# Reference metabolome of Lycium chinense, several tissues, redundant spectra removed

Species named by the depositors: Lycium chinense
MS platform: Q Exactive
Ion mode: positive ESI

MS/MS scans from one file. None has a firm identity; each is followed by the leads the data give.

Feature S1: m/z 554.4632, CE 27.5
# Very strong, above 70% of base peak
89.0603
# Strong, 30-70%
133.0861; 57.0708 [C4H9+]
# Medium, 10-30%
177.1123; 85.1019 [C6H13+]; 71.0863 [C5H11+]
# Weak, below 10%
537.4372 [C29H61O8+ loss of NH3]; 343.3212; 327.2015 [C14H31O8+]; 299.2948 [C19H39O2+]; 283.1748; 255.2685; 239.1490; 221.1382; 117.0915 [C6H13O2+]; 111.1173; 107.0708; 99.1175; 97.1017 [C7H13+]; 87.0449; 83.0862 [C6H11+]; 73.0657 [C4H9O+]; 69.0707 [C5H9+]; 55.0551
Assignment: Tentatively CCCCCCCCCCCCCCCOCCOCCOCCOCCOCCOCCOCCO or a related isomer (C29H60O8, [M+NH4]+). Likely class: Organooxygen compounds. Estimated probability 0.65.
Candidates for C29H60O8 [M+NH4]+, with the chance of each: CCCCCCCCCCCCCCCOCCOCCOCCOCCOCCOCCOCCO 65% | not listed 35%

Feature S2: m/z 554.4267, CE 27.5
# Very strong, above 70% of base peak
103.0395 [C4H7O3+]
# Strong, 30-70%
89.0604 [C4H9O2+]; 71.0864 [C5H11+]; 57.0708 [C4H9+]
# Medium, 10-30%
133.0861 [C6H13O3+]; 103.0759 [C5H11O2+]; 87.0448 [C4H7O2+]; 85.1019 [C6H13+]; 59.0500 [C3H7O+]
# Weak, below 10%
537.4012; 341.1803; 329.3043; 295.1761; 285.2789 [C18H37O2+]; 235.1179 [C10H19O6+]; 209.1383; 207.1230 [C9H19O5+]; 197.2261; 191.0914 [C8H15O5+]; 177.1120 [C8H17O4+]; 175.0969; 163.0960; 147.1018 [C7H15O3+]; 147.0654 [C6H11O4+]; 131.0708 [C6H11O3+]; 121.0862; 119.0706; 117.0914 [C6H13O2+]; 113.1328; 111.1171; 99.1172; 97.1017 [C7H13+]; 83.0863 [C6H11+]; 73.0656 [C4H9O+]; 69.0707 [C5H9+]; 55.0552
Assignment: [M+NH4]+ of C28H56O9; probably CCCCCCCCCCCCCCOCCOCCOCCOCCOCCOCCOCC(=O)O or a near isomer. Estimated probability 0.72.
Candidates for C28H56O9 [M+NH4]+, with the chance of each: CCCCCCCCCCCCCCOCCOCCOCCOCCOCCOCCOCC(=O)O 72% | not listed 28%

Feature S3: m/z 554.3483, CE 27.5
# Very strong, above 70% of base peak
116.0710 [C5H10NO2+]
# Strong, 30-70%
70.0660 [C4H8N+]
Assignment: Ion formula probably C33H48NO6+. Estimated probability 0.83.

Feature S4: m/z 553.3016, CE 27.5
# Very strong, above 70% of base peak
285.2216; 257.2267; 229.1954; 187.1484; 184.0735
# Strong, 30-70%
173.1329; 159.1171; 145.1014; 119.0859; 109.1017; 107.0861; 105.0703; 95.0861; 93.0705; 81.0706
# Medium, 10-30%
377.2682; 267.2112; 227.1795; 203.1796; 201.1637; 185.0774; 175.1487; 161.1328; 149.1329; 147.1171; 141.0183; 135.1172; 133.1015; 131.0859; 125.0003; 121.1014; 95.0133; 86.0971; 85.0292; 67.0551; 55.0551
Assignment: Neutral losses: C12H20O10 to 229.1954. By mass alone: 173.1329 C13H17+, 161.1328 C12H17+, 159.1171 C12H15+, 149.1329 C11H17+, 147.1171 C11H15+, 145.1014 C11H13+, 135.1172 C10H15+, 133.1015 C10H13+, 131.0859 C10H11+, 121.1014 C9H13+, 119.0859 C9H11+, 109.1017 C8H13+, 107.0861 C8H11+, 105.0703 C8H9+, 95.0861 C7H11+, 95.0133 C5H3O2+, 93.0705 C7H9+, 86.0971 C5H12N+, 85.0292 C4H5O2+, 81.0706 C6H9+.

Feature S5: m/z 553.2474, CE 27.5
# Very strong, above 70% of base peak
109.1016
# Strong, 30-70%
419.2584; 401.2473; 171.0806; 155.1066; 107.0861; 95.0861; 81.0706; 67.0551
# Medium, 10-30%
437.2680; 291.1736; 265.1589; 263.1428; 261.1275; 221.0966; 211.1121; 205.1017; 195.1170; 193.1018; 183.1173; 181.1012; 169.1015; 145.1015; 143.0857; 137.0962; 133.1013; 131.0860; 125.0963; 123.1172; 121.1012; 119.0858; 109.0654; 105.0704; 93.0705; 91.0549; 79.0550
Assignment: By mass alone: 169.1015 C13H13+, 145.1015 C11H13+, 143.0857 C11H11+, 137.0962 C9H13O+, 133.1013 C10H13+, 131.0860 C10H11+, 125.0963 C8H13O+, 123.1172 C9H15+, 121.1012 C9H13+, 119.0858 C9H11+, 109.1016 C8H13+, 109.0654 C7H9O+, 107.0861 C8H11+, 105.0704 C8H9+, 95.0861 C7H11+, 93.0705 C7H9+, 91.0549 C7H7+, 81.0706 C6H9+, 79.0550 C6H7+. Possible markers: 91.0549 (benzyl or tropylium).

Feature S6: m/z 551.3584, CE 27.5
# Very strong, above 70% of base peak
67.0551 [C5H7+]
# Strong, 30-70%
461.3269 [C28H45O5+ loss of C3H6O3]; 121.1015 [C9H13+]; 109.1016 [C8H13+]; 105.0704 [C8H9+]; 95.0861 [C7H11+]; 93.0705 [C7H9+]; 91.0549 [C7H7+]; 81.0706 [C6H9+]; 79.0549 [C6H7+]; 55.0551 [C4H7+]
# Medium, 10-30%
551.3544 [precursor]; 533.3463; 307.2285 [C19H31O3+]; 159.1170 [C12H15+]; 147.1168 [C11H15+]; 145.1015 [C11H13+]; 135.1169 [C10H15+]; 133.1015 [C10H13+]; 131.0858 [C10H11+]; 125.0962 [C8H13O+]; 119.0858 [C9H11+]; 117.0701 [C9H9+]; 107.0860 [C8H11+]; 97.1018 [C7H13+]; 97.0655 [C6H9O+]; 83.0862 [C6H11+]; 83.0498 [C5H7O+]; 81.0343 [C5H5O+]; 69.0707 [C5H9+]; 57.0344 [C3H5O+]
# Weak, below 10%
515.3381 [C31H47O6+ loss of 2 H2O]; 229.1440 [C12H21O4+]; 149.0963 [C10H13O+]; 95.0499 [C6H7O+]; 71.0498 [C4H7O+]
Assignment: Ion formula probably C31H51O8+. Estimated probability 0.78.

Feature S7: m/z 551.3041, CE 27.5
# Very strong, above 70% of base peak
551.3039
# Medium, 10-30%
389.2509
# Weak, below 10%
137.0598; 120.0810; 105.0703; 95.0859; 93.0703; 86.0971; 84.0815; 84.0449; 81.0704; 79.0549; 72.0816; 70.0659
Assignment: Neutral losses: C6H10O5 to 389.2509. By mass alone: 120.0810 C8H10N+, 105.0703 C8H9+, 95.0859 C7H11+, 93.0703 C7H9+, 86.0971 C5H12N+, 84.0815 C5H10N+, 81.0704 C6H9+, 79.0549 C6H7+.

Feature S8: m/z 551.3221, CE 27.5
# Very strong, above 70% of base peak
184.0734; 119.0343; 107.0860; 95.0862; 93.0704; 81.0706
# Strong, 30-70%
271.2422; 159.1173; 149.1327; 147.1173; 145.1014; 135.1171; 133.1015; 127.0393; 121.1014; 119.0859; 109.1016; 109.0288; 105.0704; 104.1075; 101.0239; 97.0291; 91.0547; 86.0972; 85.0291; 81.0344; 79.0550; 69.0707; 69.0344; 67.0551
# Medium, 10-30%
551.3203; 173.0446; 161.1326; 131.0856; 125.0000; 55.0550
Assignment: By mass alone: 161.1326 C12H17+, 159.1173 C12H15+, 149.1327 C11H17+, 147.1173 C11H15+, 145.1014 C11H13+, 135.1171 C10H15+, 133.1015 C10H13+, 131.0856 C10H11+, 127.0393 C6H7O3+, 121.1014 C9H13+, 119.0859 C9H11+, 119.0343 C4H7O4+, 109.1016 C8H13+, 109.0288 C6H5O2+, 107.0860 C8H11+, 105.0704 C8H9+, 104.1075 C5H14NO+, 101.0239 C4H5O3+, 97.0291 C5H5O2+, 95.0862 C7H11+, 93.0704 C7H9+, 91.0547 C7H7+, 86.0972 C5H12N+, 85.0291 C4H5O2+, 81.0706 C6H9+, 79.0550 C6H7+, 69.0707 C5H9+. Possible markers: 104.1075 (choline), 91.0547 (benzyl or tropylium).

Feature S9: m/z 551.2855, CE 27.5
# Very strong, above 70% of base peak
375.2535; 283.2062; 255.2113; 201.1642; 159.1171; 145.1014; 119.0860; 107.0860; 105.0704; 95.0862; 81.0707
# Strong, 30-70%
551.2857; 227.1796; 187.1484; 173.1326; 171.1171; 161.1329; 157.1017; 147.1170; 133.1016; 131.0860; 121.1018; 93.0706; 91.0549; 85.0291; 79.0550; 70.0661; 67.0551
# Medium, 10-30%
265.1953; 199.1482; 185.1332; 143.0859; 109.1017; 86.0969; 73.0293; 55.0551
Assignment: Neutral losses: C6H8O6 to 375.2535, C12H20O10 to 227.1796. By mass alone: 173.1326 C13H17+, 171.1171 C13H15+, 161.1329 C12H17+, 159.1171 C12H15+, 157.1017 C12H13+, 147.1170 C11H15+, 145.1014 C11H13+, 143.0859 C11H11+, 133.1016 C10H13+, 131.0860 C10H11+, 121.1018 C9H13+, 119.0860 C9H11+, 109.1017 C8H13+, 107.0860 C8H11+, 105.0704 C8H9+, 95.0862 C7H11+, 93.0706 C7H9+, 91.0549 C7H7+, 86.0969 C5H12N+, 85.0291 C4H5O2+, 81.0707 C6H9+, 79.0550 C6H7+. Possible markers: 91.0549 (benzyl or tropylium), 86.0969 (leucine or isoleucine immonium).

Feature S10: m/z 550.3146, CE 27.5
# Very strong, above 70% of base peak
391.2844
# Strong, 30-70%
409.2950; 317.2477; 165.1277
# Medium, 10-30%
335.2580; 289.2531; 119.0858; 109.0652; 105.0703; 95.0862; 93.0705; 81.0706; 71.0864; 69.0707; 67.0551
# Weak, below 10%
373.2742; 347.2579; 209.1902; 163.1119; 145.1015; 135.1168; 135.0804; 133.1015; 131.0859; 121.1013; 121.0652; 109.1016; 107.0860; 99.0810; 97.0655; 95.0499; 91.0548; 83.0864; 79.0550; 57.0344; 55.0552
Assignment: By mass alone: 165.1277 C11H17O+, 163.1119 C11H15O+, 145.1015 C11H13+, 133.1015 C10H13+, 131.0859 C10H11+, 121.1013 C9H13+, 121.0652 C8H9O+, 119.0858 C9H11+, 109.1016 C8H13+, 109.0652 C7H9O+, 107.0860 C8H11+, 105.0703 C8H9+, 99.0810 C6H11O+, 97.0655 C6H9O+, 95.0862 C7H11+, 95.0499 C6H7O+, 93.0705 C7H9+, 91.0548 C7H7+, 81.0706 C6H9+, 79.0550 C6H7+. Ranked ion formulas (unconfirmed): C26H49NO9P+, score 0.49; C33H44NO6+, score 0.09.

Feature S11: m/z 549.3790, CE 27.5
# Very strong, above 70% of base peak
93.0705 [C7H9+]; 81.0706 [C6H9+]; 67.0551 [C5H7+]
# Strong, 30-70%
517.3516; 499.3422 [C31H47O5+ loss of CH6O2]; 145.1015 [C11H13+]; 133.1015 [C10H13+]; 131.0858 [C10H11+]; 121.1016 [C9H13+]; 119.0860 [C9H11+]; 109.1015 [C8H13+]; 107.0859 [C8H11+]; 105.0704 [C8H9+]; 95.0861 [C7H11+]; 91.0548 [C7H7+]; 79.0550 [C6H7+]; 55.0552 [C4H7+]
# Medium, 10-30%
407.2932; 307.2285 [C19H31O3+]; 267.1590 [C15H23O4+]; 175.1488 [C13H19+]; 173.1331 [C13H17+]; 171.1174 [C13H15+]; 159.1171 [C12H15+]; 157.1014 [C12H13+]; 147.1171 [C11H15+]; 143.0854 [C11H11+]; 135.1171 [C10H15+]; 129.0703 [C10H9+]; 117.0703 [C9H9+]; 97.1019 [C7H13+]; 97.0656 [C6H9O+]; 95.0495 [C6H7O+]; 83.0863 [C6H11+]; 81.0343 [C5H5O+]; 69.0707 [C5H9+]
Assignment: Ion formula probably C32H53O7+.

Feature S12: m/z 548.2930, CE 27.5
# Very strong, above 70% of base peak
72.0816 [C4H10N+]
# Strong, 30-70%
270.1449 [C12H20N3O4+]; 86.0971 [C5H12N+]
# Medium, 10-30%
288.1555 [C12H22N3O5+]; 261.1448 [C11H21N2O5+]; 171.0766 [C7H11N2O3+]; 116.0710 [C5H10NO2+]; 60.0453 [C2H6NO+]
# Weak, below 10%
401.2401; 374.0903; 360.2127; 242.1497; 225.1232; 216.0328; 213.1599 [C11H21N2O2+]; 189.0873 [C7H13N2O4+]; 185.1649 [C10H21N2O+]; 173.1287; 170.0270; 161.0924 [C6H13N2O3+]; 148.0605 [C5H10NO4+]; 143.0817 [C6H11N2O2+]; 130.0502; 129.1026 [C6H13N2O+]; 127.0392 [C6H7O3+]; 112.0398; 99.0446; 98.0607 [C5H8NO+]; 85.0291; 84.0815 [C5H10N+]; 84.0451 [C4H6NO+]; 74.0608; 70.0660 [C4H8N+]; 69.0343; 56.0504; 55.0551 [C4H7+]
Assignment: Ion formula probably C23H42N5O10+. Estimated probability 0.59.
Candidates for C23H41N5O10 [M+H]+, with the chance of each: CCC(C)C(NC(=O)C(CCC(=O)O)NC(=O)C(NC(=O)C(NC(=O)C(N)CO)C(C)O)C(C)C)C(=O)O (in silico) 8% | CCC(C)C(NC(=O)C(CO)NC(=O)C(CO)NC(=O)C(N)CC(C)C)C(=O)NC(CCC(=O)O)C(=O)O 5% | not listed 87%

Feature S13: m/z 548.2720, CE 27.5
# Very strong, above 70% of base peak
320.1242 [C15H18N3O5+]; 235.1078 [C12H15N2O3+]
# Strong, 30-70%
263.1028 [C13H15N2O4+]; 120.0811 [C8H10N+]; 116.0710 [C5H10NO2+]; 86.0971 [C5H12N+]
# Medium, 10-30%
405.2128 [C17H31N3O8+•]; 175.0869 [C10H11N2O+]; 130.0652 [C9H8N+]; 70.0659 [C4H8N+]
# Weak, below 10%
433.2085 [C21H29N4O6+ loss of C5H9NO2]; 346.1760; 229.1548; 218.0817; 217.0973 [C12H13N2O2+]; 190.0864 [C11H12NO2+]; 176.0918; 172.0760 [C11H10NO+]; 165.1272; 158.0812; 147.1162; 144.0813; 143.1181 [C7H15N2O+]; 140.0708 [C7H10NO2+]; 123.0442; 112.0394; 91.0547 [C7H7+]; 88.0399 [C3H6NO2+]; 84.0814; 84.0447; 81.0706; 81.0339; 72.0816 [C4H10N+]
Assignment: Ion formula probably C26H38N5O8+. Estimated probability 0.80.

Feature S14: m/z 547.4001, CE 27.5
# Very strong, above 70% of base peak
547.3992 [precursor]; 81.0706 [C6H9+]; 67.0551 [C5H7+]
# Strong, 30-70%
529.3893 [C33H53O5+ loss of H2O]; 337.2741 [C21H37O3+]; 267.1591 [C15H23O4+]; 119.0859 [C9H11+]; 109.1016 [C8H13+]; 107.0861 [C8H11+]; 105.0704 [C8H9+]; 97.1019 [C7H13+]; 95.0861 [C7H11+]; 95.0498 [C6H7O+]; 93.0705 [C7H9+]; 91.0548 [C7H7+]; 83.0863 [C6H11+]; 81.0342 [C5H5O+]; 79.0550 [C6H7+]; 69.0708 [C5H9+]; 55.0552 [C4H7+]
# Medium, 10-30%
473.3634 [C30H49O4+ loss of C3H6O2]; 455.3528 [C30H47O3+ loss of C3H8O3]; 303.2674; 227.1276 [C12H19O4+]; 193.1224 [C12H17O2+]; 145.1013 [C11H13+]; 135.1168 [C10H15+]; 133.1014 [C10H13+]; 131.0859 [C10H11+]; 125.0964 [C8H13O+]; 121.1016 [C9H13+]; 117.0701 [C9H9+]; 107.0497 [C7H7O+]; 72.0452; 57.0708 [C4H9+]; 57.0345 [C3H5O+]
Assignment: Ion formula probably C33H55O6+. Estimated probability 0.85.

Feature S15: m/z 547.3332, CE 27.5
# Very strong, above 70% of base peak
89.0604 [C4H9O2+]
# Strong, 30-70%
133.0862 [C6H13O3+]
# Medium, 10-30%
177.1126 [C8H17O4+]; 87.0448 [C4H7O2+]
# Weak, below 10%
131.0708; 129.1027; 86.0972; 84.0815; 84.0451; 72.0816; 70.0660
Assignment: [M+H]+ of C24H50O13, probably dodecaethylene glycol, OCCOCCOCCOCCOCCOCCOCCOCCOCCOCCOCCOCCO. Likely class: Organooxygen compounds. Estimated probability 0.83.
Candidates for C24H50O13 [M+H]+, with the chance of each: dodecaethylene glycol, OCCOCCOCCOCCOCCOCCOCCOCCOCCOCCOCCOCCO 83% | not listed 17%

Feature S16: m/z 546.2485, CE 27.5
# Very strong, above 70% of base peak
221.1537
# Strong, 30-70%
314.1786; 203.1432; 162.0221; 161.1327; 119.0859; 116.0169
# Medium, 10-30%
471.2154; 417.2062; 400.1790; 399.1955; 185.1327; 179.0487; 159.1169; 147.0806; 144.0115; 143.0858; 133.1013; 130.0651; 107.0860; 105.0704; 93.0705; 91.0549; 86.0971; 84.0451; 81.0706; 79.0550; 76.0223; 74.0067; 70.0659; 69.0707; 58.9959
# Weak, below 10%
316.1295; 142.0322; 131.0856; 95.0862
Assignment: Neutral losses: C5H7NO3 to 417.2062. By mass alone: 161.1327 C12H17+, 159.1169 C12H15+, 143.0858 C11H11+, 133.1013 C10H13+, 131.0856 C10H11+, 130.0651 C9H8N+, 119.0859 C9H11+, 107.0860 C8H11+, 105.0704 C8H9+, 95.0862 C7H11+, 93.0705 C7H9+, 91.0549 C7H7+, 86.0971 C5H12N+, 84.0451 C4H6NO+, 81.0706 C6H9+, 79.0550 C6H7+. Possible markers: 91.0549 (benzyl or tropylium), 86.0971 (leucine or isoleucine immonium), 84.0451 (glutamate or glutamine fragment). Ranked ion formulas (unconfirmed): C24H40N3O9S+, score 0.37.
